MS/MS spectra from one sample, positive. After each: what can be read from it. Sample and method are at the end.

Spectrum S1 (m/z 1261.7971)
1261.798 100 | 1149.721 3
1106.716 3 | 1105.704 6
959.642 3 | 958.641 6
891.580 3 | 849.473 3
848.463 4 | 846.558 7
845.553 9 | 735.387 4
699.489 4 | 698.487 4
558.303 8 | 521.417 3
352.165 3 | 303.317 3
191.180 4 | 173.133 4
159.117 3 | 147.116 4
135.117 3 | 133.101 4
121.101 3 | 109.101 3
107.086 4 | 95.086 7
Low-mass fragments fit 109.101 C8H13+, 107.086 C8H11+, 95.086 C7H11+. tR 680 s.

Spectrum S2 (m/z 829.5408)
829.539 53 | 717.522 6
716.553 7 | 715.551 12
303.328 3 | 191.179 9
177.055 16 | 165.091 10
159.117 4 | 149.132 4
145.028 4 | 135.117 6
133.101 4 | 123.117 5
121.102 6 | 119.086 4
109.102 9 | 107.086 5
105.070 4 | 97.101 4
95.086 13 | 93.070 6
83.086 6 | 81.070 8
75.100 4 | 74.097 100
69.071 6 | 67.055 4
Low-mass fragments fit 109.102 C8H13+, 107.086 C8H11+, 95.086 C7H11+, 83.086 C6H11+, 81.070 C6H9+. tR 681 s.

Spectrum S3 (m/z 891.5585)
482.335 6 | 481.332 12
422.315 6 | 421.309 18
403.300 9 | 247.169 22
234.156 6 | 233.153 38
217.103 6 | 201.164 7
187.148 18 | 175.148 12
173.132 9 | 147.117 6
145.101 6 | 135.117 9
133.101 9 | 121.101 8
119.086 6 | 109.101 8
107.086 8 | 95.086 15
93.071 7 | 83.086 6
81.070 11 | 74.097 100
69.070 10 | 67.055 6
Low-mass fragments fit 119.086 C9H11+, 109.101 C8H13+, 107.086 C8H11+, 95.086 C7H11+, 83.086 C6H11+. tR 680 s.

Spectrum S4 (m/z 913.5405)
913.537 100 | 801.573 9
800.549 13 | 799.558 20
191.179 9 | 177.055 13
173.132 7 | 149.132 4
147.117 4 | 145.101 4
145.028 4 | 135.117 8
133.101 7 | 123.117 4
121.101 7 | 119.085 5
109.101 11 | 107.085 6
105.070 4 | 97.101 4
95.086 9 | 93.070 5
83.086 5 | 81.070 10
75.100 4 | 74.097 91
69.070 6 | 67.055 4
Low-mass fragments fit 119.085 C9H11+, 109.101 C8H13+, 107.085 C8H11+, 95.086 C7H11+, 93.070 C7H9+, 83.086 C6H11+, 69.070 C5H9+. tR 679 s.

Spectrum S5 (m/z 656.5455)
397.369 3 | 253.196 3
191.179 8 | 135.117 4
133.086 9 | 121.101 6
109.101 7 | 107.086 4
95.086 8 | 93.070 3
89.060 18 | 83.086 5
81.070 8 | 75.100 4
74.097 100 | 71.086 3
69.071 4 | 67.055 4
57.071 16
Ion formula probably C38H74NO7+. Another ion of the same compound would help confirm this. tR 681 s.
Peak formulas, by exact mass: 57.071: C4H9+ | 69.071: C5H9+ | 74.097: C4H12N+ | 81.070: C6H9+ | 83.086: C6H11+ | 95.086: C7H11+ | 109.101: C8H13+ | 191.179: C14H23+

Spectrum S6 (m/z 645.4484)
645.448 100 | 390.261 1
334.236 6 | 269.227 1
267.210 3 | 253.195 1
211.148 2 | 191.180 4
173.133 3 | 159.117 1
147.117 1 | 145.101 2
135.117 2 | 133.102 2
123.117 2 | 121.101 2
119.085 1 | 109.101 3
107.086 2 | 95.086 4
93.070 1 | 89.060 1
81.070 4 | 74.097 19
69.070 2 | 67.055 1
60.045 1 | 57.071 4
Ion C40H62NaO5+, likely [M+Na]+ of C40H62O5; structure open. Another ion of the same compound would help confirm this. tR 679 s.
Peak formulas, by exact mass: 57.071: C4H9+ | 67.055: C5H7+ | 69.070: C5H9+ | 81.070: C6H9+ | 93.070: C7H9+ | 95.086: C7H11+ | 107.086: C8H11+ | 109.101: C8H13+ | 119.085: C9H11+ | 191.180: C14H23+ | 211.148: C16H19+ | 253.195: C19H25+ | 267.210: C20H27+ | 269.227: C20H29+ | 645.448: C40H62NaO5+ precursor

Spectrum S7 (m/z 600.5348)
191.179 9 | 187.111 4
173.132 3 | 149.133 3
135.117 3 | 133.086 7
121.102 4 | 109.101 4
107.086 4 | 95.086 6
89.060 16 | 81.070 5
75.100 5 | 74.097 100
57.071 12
Low-mass fragments fit 95.086 C7H11+, 89.060 C4H9O2+. Often a marker: 89.060 (polyethylene glycol unit); isomers are possible. tR 680 s.

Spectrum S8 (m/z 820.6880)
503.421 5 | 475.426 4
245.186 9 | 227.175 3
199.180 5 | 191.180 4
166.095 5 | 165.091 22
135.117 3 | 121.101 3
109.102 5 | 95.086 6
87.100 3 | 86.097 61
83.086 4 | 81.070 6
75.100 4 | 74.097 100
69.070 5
Low-mass fragments fit 165.091 C10H13O2+, 95.086 C7H11+, 86.097 C5H12N+. Often a marker: 86.097 (leucine or isoleucine immonium); isomers are possible. tR 680 s.

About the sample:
Source given for the study: environmental samples
MS platform: Q Exactive HF
Preparation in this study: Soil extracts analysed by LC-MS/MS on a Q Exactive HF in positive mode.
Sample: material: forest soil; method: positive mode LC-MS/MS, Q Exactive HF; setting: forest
Project: Tuebingen Forest Soil Meta-Metabolome
Keywords: Soil, Meta-Metabolome
